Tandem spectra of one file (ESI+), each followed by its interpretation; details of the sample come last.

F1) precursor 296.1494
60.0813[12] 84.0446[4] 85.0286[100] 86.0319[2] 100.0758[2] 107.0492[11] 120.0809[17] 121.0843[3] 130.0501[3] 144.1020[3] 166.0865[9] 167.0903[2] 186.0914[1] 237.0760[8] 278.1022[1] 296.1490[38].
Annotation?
Likely formula C15H21NO5 ([M+H]+, ion C15H22NO5+). Estimated probability 0.76. Retention time: 67 s.
Peak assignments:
60.0813: C3H10N+
84.0446: C4H6NO+
85.0286: C4H5O2+
107.0492: C7H7O+
120.0809: C8H10N+
166.0865: C9H12NO2+
237.0760: C12H13O5+ (loss of C3H9N)
296.1490: C15H22NO5+ (precursor)
Structure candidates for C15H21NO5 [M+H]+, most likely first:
4-hydroxyphenylacetoylcarnitine, C[N+](C)(C)CC(CC(=O)[O-])OC(=O)Cc1ccc(O)cc1: 25%
C[N+](C)(C)CC(CC(=O)[O-])OC(=O)Cc1cccc(O)c1 (in silico): 3%
other: 72%

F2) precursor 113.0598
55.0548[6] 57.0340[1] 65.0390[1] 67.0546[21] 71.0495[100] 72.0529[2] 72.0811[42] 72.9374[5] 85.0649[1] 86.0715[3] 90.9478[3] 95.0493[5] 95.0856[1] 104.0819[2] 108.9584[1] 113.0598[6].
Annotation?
Likely formula C6H8O2 ([M+H]+, ion C6H9O2+). Estimated probability 0.76. Retention time: 67 s.
Peak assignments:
55.0548: C4H7+ (loss of C2H2O2)
67.0546: C5H7+ (loss of CH2O2)
71.0495: C4H7O+ (loss of C2H2O)
95.0493: C6H7O+ (loss of H2O)
113.0598: C6H9O2+ (precursor)

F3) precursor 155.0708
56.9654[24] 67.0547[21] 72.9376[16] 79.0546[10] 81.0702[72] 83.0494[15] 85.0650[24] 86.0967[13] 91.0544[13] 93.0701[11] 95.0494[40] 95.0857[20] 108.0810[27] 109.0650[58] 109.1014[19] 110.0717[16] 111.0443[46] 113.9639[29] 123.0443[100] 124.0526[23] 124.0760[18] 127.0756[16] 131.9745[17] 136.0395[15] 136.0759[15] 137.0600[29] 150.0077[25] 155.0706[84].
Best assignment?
Mass differences fit CH4O to 123.0443, CH2O2 to 109.0650, C2H4O2 to 95.0494, C2H2O3 to 81.0702. By mass alone: 127.0756 C7H11O2+, 123.0443 C7H7O2+, 111.0443 C6H7O2+, 109.0650 C7H9O+, 95.0857 C7H11+, 95.0494 C6H7O+, 93.0701 C7H9+, 91.0544 C7H7+, 85.0650 C5H9O+, 83.0494 C5H7O+, 81.0702 C6H9+, 79.0546 C6H7+, 67.0547 C5H7+. Retention time: 83 s.

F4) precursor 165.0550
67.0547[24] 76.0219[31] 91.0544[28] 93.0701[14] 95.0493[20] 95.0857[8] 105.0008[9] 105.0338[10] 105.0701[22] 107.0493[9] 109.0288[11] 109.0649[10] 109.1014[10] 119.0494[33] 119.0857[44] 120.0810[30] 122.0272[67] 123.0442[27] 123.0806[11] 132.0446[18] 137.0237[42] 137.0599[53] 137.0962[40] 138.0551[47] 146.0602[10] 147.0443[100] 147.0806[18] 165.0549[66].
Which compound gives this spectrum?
Mass differences fit H2O to 147.0443, CO to 137.0599, C2H4 to 137.0237, CH2O2 to 119.0494. By mass alone: 109.0288 C6H5O2+, 107.0493 C7H7O+, 105.0701 C8H9+, 93.0701 C7H9+, 91.0544 C7H7+, 67.0547 C5H7+. Commonly read as 91.0544 (benzyl or tropylium), though other structures fit. Retention time: 78 s.

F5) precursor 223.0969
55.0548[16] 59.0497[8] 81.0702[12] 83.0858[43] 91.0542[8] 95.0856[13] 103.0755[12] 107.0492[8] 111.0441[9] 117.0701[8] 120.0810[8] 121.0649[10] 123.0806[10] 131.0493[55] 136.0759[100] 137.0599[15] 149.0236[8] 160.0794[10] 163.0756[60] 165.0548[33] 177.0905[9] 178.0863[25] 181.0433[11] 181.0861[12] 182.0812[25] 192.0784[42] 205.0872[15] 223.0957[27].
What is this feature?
Likely formula C12H14O4 ([M+H]+, ion C12H15O4+). Estimated probability 0.91. Retention time: 76 s.
Peak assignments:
55.0548: C4H7+
59.0497: C3H7O+
81.0702: C6H9+
83.0858: C6H11+
91.0542: C7H7+
95.0856: C7H11+
103.0755: C5H11O2+
107.0492: C7H7O+
111.0441: C6H7O2+
117.0701: C9H9+
121.0649: C8H9O+
123.0806: C8H11O+
131.0493: C9H7O+ (loss of C3H8O3)
137.0599: C8H9O2+ (loss of C4H6O2)
149.0236: C8H5O3+ (loss of C4H10O)
163.0756: C10H11O2+ (loss of C2H4O2)
165.0548: C9H9O3+ (loss of C3H6O)
177.0905: C11H13O2+ (loss of CH2O2)
181.0861: C10H13O3+ (loss of C2H2O)
192.0784: C11H12O3+•
205.0872: C12H13O3+ (loss of H2O)
223.0957: C12H15O4+ (precursor)

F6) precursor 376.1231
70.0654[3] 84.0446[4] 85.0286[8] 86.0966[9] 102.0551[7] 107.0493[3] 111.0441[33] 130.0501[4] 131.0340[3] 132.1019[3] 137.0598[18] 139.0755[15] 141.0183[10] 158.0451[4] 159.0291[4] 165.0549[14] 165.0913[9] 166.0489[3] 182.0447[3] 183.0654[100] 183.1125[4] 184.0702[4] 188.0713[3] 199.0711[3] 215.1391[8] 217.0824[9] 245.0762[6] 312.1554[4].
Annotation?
Likely formula C15H18O10 ([M+NH4]+, ion C15H22NO10+). Estimated probability 0.77. Retention time: 64 s.
Peak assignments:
85.0286: C4H5O2+
111.0441: C6H7O2+
137.0598: C8H9O2+
139.0755: C8H11O2+
141.0183: C6H5O4+
165.0549: C9H9O3+
165.0913: C10H13O2+
183.0654: C9H11O4+

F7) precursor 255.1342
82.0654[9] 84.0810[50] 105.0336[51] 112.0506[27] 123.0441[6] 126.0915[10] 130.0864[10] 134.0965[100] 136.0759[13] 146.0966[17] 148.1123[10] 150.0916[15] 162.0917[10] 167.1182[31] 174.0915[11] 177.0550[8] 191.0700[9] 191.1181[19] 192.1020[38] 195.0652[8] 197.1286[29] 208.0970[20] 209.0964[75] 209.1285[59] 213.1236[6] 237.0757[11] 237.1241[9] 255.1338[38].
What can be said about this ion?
Best ion formula, uncertain: C12H19N2O4+. Class: Carboxylic acids and derivatives. Estimated probability 0.70. Retention time: 69 s.
Peak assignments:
82.0654: C5H8N+
84.0810: C5H10N+
105.0336: C7H5O+
123.0441: C7H7O2+
126.0915: C7H12NO+
130.0864: C6H12NO2+
134.0965: C9H12N+
136.0759: C8H10NO+
146.0966: C10H12N+
148.1123: C10H14N+
150.0916: C9H12NO+
162.0917: C10H12NO+ (loss of C2H7NO3)
167.1182: C9H15N2O+ (loss of C3H4O3)
174.0915: C11H12NO+ (loss of CH7NO3)
177.0550: C10H9O3+ (loss of C2H10N2O)
191.0700: C11H11O3+ (loss of CH8N2O)
191.1181: C11H15N2O+ (loss of CH2O2 + H2O)
192.1020: C11H14NO2+ (loss of CH5NO2)
195.0652: C10H11O4+ (loss of C2H8N2)
197.1286: C10H17N2O2+ (loss of C2H2O2)
208.0970: C11H14NO3+ (loss of CH5NO)
209.1285: C11H17N2O2+ (loss of CH2O2)
213.1236: C10H17N2O3+ (loss of C2H2O)
237.1241: C12H17N2O3+ (loss of H2O)
255.1338: C12H19N2O4+ (precursor)

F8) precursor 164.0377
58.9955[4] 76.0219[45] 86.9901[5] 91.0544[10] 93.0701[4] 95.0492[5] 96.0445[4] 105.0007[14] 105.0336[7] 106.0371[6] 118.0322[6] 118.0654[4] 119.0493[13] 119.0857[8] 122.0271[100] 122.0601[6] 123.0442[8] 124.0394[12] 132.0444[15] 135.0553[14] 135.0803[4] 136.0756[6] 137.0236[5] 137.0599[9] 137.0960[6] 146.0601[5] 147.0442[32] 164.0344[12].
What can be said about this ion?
[M+H]+ of C5H9NO3S; a weak lead is N-acetyl-l-cysteine, CC(=O)NC(CS)C(=O)O or something close to it. Estimated probability 0.69. Retention time: 67 s.
Peak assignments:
58.9955: C2H3S+
76.0219: C2H6NS+ (loss of C3H4O3)
86.9901: C3H3OS+ (loss of C2H7NO2)
96.0445: C5H6NO+ (loss of H4O2S)
105.0007: C3H5O2S+ (loss of C2H5NO)
118.0322: C4H8NOS+ (loss of CH2O2)
122.0271: C3H8NO2S+ (loss of C2H2O)
Structure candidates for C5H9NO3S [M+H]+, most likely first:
N-acetyl-l-cysteine, CC(=O)NC(CS)C(=O)O: 41%
other: 59%

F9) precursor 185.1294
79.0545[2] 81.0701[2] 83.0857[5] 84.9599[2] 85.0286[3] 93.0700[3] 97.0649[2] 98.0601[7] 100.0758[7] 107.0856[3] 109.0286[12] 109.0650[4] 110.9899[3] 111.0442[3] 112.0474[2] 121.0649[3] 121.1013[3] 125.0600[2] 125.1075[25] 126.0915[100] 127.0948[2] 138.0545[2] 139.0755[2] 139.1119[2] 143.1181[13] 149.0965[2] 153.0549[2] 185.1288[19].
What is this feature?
Likely formula C9H16N2O2 ([M+H]+, ion C9H17N2O2+). Estimated probability 0.81. Retention time: 69 s.
Peak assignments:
83.0857: C6H11+
98.0601: C5H8NO+ (loss of C4H9NO)
100.0758: C5H10NO+ (loss of C4H7NO)
109.0650: C7H9O+ (loss of C2H8N2O)
125.1075: C7H13N2+ (loss of C2H4O2)
126.0915: C7H12NO+ (loss of C2H5NO)
143.1181: C7H15N2O+ (loss of C2H2O)
185.1288: C9H17N2O2+ (precursor)
Structure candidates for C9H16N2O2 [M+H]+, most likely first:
N-[3-(2-oxopyrrolidin-1-yl)propyl]acetamide, CC(=O)NCCCN1CCCC1=O: 35%
other: 65%

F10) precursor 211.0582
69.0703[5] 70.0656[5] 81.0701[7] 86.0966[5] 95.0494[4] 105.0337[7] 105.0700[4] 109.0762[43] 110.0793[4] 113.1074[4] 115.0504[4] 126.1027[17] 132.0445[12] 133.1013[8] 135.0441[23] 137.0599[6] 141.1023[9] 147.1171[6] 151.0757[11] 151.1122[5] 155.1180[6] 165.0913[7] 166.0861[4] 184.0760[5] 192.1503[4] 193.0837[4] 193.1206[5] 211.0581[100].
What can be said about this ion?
By mass alone: 115.0504 C4H7N2O2+, 95.0494 C6H7O+, 81.0701 C6H9+, 69.0703 C5H9+. Retention time: 62 s.

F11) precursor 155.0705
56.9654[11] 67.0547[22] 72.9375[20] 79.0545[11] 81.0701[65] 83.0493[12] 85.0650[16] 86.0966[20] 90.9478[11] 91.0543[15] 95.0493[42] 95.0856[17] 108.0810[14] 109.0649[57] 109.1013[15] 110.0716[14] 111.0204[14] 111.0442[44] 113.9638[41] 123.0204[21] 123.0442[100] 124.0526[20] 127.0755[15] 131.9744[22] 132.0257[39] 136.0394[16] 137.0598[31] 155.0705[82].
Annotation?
Mass differences fit CH4O to 123.0442, CH2O2 to 109.0649, C2H4O2 to 95.0493, C2H2O3 to 81.0701. By mass alone: 95.0856 C7H11+, 91.0543 C7H7+, 85.0650 C5H9O+, 83.0493 C5H7O+, 81.0701 C6H9+, 79.0545 C6H7+, 67.0547 C5H7+. Retention time: 72 s.

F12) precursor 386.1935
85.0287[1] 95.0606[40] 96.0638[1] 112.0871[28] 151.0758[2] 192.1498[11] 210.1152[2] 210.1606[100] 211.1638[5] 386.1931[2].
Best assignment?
Likely formula C17H27N3O7 ([M+H]+, ion C17H28N3O7+). Class: Organooxygen compounds. Estimated probability 0.80. Retention time: 81 s.
Peak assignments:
95.0606: C5H7N2+
112.0871: C5H10N3+
192.1498: C11H18N3+
210.1606: C11H20N3O+
386.1931: C17H28N3O7+ (precursor)
Structure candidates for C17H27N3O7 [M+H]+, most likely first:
CCCCCC(=O)NCCc1cncn1C1OC(C(=O)O)C(O)C(O)C1O (in silico): 21%
other: 79%

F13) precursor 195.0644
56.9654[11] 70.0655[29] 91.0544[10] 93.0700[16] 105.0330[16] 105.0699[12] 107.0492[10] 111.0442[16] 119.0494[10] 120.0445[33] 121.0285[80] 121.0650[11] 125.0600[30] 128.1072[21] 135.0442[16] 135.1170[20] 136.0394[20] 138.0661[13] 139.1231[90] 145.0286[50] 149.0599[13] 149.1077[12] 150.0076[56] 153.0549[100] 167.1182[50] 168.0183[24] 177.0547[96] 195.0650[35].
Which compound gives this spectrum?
Mass differences fit H2O to 177.0547, C2H2O to 153.0549, C2H7N to 150.0076, C2H4O2 to 135.0442. By mass alone: 153.0549 C8H9O3+, 138.0661 C6H8N3O+, 125.0600 C7H9O2+, 121.0650 C8H9O+, 105.0699 C8H9+, 93.0700 C7H9+, 91.0544 C7H7+. Retention time: 80 s.

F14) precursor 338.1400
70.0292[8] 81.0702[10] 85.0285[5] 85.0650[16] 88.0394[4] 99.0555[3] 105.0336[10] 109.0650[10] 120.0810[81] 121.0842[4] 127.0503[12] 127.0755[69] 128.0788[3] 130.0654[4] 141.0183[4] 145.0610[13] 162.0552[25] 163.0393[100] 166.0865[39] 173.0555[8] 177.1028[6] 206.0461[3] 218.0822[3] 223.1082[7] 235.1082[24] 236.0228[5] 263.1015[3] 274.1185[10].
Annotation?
By mass alone: 145.0610 C5H9N2O3+, 127.0503 C5H7N2O2+, 120.0810 C8H10N+, 85.0650 C5H9O+, 81.0702 C6H9+, 70.0292 C3H4NO+. Commonly read as 120.0810 (phenylalanine immonium), though other structures fit. Retention time: 77 s.

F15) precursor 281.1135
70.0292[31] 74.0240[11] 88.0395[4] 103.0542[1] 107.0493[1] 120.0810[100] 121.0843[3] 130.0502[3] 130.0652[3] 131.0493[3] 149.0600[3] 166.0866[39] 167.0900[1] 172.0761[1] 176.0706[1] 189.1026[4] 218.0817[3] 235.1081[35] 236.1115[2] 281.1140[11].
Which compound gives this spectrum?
Tentatively beta-aspartyl-phenylalanine, NC(CC(=O)NC(Cc1ccccc1)C(=O)O)C(=O)O (C13H16N2O5, [M+H]+). Estimated probability 0.62. Retention time: 79 s.
Peak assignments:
70.0292: C3H4NO+
74.0240: C2H4NO2+
120.0810: C8H10N+
166.0866: C9H12NO2+
189.1026: C11H13N2O+ (loss of C2H4O4)
235.1081: C12H15N2O3+ (loss of CH2O2)
281.1140: C13H17N2O5+ (precursor)
Structure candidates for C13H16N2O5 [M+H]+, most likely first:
beta-aspartyl-phenylalanine, NC(CC(=O)NC(Cc1ccccc1)C(=O)O)C(=O)O: 62%
Asp-Phe, NC(CC(=O)O)C(=O)NC(Cc1ccccc1)C(=O)O: 5%
other: 33%

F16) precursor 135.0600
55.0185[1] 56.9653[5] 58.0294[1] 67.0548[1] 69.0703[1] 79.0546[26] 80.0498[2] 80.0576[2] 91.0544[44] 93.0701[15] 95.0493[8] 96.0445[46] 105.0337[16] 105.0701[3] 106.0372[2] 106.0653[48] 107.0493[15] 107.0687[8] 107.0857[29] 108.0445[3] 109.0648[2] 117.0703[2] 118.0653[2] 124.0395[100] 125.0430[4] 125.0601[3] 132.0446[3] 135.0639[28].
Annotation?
No confident match or formula. Retention time: 66 s.

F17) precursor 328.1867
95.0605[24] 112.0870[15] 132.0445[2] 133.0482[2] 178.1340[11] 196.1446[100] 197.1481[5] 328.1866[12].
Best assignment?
Likely formula C15H25N3O5 ([M+H]+, ion C15H26N3O5+). Estimated probability 0.83. Retention time: 64 s.
Peak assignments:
95.0605: C5H7N2+
112.0870: C5H10N3+
178.1340: C10H16N3+
196.1446: C10H18N3O+
328.1866: C15H26N3O5+ (precursor)

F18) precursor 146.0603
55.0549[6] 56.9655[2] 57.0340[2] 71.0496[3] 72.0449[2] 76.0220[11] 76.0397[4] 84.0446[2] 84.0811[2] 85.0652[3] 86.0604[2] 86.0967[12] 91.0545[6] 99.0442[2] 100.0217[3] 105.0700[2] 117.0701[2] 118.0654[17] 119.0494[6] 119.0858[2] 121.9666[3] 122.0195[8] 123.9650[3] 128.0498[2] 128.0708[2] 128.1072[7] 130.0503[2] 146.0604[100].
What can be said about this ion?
Composition C9H8NO+; not identified further. May be an in-source fragment. Retention time: 81 s.

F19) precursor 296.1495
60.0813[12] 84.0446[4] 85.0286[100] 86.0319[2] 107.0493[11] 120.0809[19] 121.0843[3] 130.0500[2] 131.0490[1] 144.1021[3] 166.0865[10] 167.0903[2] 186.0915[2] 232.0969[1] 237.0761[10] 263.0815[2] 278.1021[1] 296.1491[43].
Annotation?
Likely formula C15H21NO5 ([M+H]+, ion C15H22NO5+). Estimated probability 0.76. Retention time: 78 s.
Peak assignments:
60.0813: C3H10N+
85.0286: C4H5O2+
107.0493: C7H7O+
120.0809: C8H10N+
166.0865: C9H12NO2+
237.0761: C12H13O5+ (loss of C3H9N)
296.1491: C15H22NO5+ (precursor)
Structure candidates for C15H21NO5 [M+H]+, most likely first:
4-hydroxyphenylacetoylcarnitine, C[N+](C)(C)CC(CC(=O)[O-])OC(=O)Cc1ccc(O)cc1: 25%
C[N+](C)(C)CC(CC(=O)[O-])OC(=O)Cc1cccc(O)c1 (in silico): 3%
other: 72%

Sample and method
Organism or sample type: Homo sapiens
Acquired on: Q Exactive
Preparation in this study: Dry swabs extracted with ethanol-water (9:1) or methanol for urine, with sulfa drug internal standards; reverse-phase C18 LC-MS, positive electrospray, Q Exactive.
Method: C18 positive ESI, Q Exactive
Material: urine
Extract: methanol
Clinical group: healthy
Project: Amerindians UrbanizationGradient
